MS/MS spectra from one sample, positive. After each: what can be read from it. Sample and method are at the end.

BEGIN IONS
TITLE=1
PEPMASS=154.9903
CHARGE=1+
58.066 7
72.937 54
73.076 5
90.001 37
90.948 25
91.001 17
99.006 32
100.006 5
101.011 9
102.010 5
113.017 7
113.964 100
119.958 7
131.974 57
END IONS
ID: Likely iron adduct ion: FeC4H7N2O+. Retention 8.5 min.

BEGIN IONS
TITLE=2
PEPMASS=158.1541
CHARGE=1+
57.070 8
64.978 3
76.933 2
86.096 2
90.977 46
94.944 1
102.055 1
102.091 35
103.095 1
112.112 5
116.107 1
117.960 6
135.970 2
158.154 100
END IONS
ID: C9H20NO+; most likely C9H19NO as [M+H]+. No structure assigned. Retention 8.5 min.

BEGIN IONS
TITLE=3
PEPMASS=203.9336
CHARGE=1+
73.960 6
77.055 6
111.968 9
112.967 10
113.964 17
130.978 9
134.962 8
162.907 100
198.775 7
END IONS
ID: Reads as inorganic or metal-containing ion. Retention 8.5 min.

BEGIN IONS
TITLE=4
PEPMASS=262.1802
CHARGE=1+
57.070 4 C4H9+
58.066 28 C3H8N+
79.931 4
80.948 4
90.977 18
222.108 4
262.180 100 C16H24NO2+ (precursor)
END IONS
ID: Ion formula C16H24NO2+; adduct and structure open. This scan alone may not settle the call. Retention 8.5 min.
Candidates for C16H25NO3 [M+H-H2O]+, with the chance of each: Axomadol, COc1cccc(C2(O)CC(O)CCC2CN(C)C)c1 (28%); not listed (72%)

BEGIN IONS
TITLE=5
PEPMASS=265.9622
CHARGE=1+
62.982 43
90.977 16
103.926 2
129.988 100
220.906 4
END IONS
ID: Reads as inorganic or metal-containing ion. Retention 8.5 min.

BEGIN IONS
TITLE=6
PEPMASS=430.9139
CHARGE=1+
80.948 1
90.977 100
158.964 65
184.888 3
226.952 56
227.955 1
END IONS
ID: Likely salt cluster ion: C6H6O12Na7+. Retention 8.5 min.

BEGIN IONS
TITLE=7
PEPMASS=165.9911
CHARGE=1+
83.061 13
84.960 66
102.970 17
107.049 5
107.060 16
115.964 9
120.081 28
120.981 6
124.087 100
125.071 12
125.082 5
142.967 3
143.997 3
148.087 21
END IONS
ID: Unassigned. Retention 8.5 min.

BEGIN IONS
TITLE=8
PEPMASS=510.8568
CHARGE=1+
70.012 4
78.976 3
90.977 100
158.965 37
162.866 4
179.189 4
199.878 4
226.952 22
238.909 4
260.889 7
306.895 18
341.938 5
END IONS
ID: Reads as inorganic or metal-containing ion. Retention 8.5 min.
